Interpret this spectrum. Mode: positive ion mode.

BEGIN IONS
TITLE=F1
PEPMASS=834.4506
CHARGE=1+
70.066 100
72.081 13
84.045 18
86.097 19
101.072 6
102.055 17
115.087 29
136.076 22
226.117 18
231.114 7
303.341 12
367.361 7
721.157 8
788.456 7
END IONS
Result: Small ions: 136.076 C8H10NO+, 115.087 C5H11N2O+, 102.055 C4H8NO2+, 101.072 C4H9N2O+, 86.097 C5H12N+, 84.045 C4H6NO+, 72.081 C4H10N+, 70.066 C4H8N+. Often a marker: 136.076 (tyrosine immonium), 86.097 (leucine or isoleucine immonium), 84.045 (glutamate or glutamine fragment); isomers are possible. Retention time: 5.5 min.

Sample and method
Listed for the study as a whole: Botrytis cinerea, Bacillus subtilis
Acquired on: Q Exactive HF
Study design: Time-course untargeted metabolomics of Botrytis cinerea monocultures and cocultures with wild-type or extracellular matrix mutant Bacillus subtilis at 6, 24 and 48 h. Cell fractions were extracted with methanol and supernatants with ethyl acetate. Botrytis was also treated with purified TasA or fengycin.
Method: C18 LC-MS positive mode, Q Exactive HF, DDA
Project: Botrytis-Bacillus - Interaction
Repository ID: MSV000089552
